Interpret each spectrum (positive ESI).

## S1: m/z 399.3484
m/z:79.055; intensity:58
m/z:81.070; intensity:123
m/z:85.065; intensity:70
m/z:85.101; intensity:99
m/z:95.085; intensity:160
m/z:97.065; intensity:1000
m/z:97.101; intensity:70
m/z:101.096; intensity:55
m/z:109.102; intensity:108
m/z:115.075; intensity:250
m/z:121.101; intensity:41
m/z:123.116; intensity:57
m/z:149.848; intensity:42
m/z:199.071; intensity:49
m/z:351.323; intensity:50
Small ions: 123.116 C9H15+, 115.075 C6H11O2+, 109.102 C8H13+, 97.101 C7H13+, 97.065 C6H9O+, 95.085 C7H11+, 85.101 C6H13+, 85.065 C5H9O+, 81.070 C6H9+, 79.055 C6H7+. Candidate ion formulas, none certain: C24H47O4+ (score 0.38, explains 76%). It comes off at 463 s.

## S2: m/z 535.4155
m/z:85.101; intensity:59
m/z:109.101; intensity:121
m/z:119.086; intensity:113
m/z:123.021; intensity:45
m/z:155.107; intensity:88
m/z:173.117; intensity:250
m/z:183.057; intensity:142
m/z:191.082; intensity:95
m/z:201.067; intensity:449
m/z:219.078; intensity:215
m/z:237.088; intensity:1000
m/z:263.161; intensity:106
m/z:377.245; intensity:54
Small ions: 173.117 C9H17O3+, 155.107 C9H15O2+, 119.086 C9H11+, 109.101 C8H13+, 85.101 C6H13+. It comes off at 465 s.

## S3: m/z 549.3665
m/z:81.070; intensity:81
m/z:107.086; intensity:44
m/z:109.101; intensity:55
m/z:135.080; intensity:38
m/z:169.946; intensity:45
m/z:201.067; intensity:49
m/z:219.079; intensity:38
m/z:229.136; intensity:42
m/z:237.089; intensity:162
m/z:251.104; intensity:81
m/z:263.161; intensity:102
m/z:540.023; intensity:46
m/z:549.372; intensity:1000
Small ions: 109.101 C8H13+, 107.086 C8H11+, 81.070 C6H9+. It comes off at 471 s.

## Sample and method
Organism listed for the study: Homo sapiens
Mass spectrometer: Q Exactive
Extract: ethanol
Material: surface swab
Setting: house
Title: Homechem LCMS data
Accession: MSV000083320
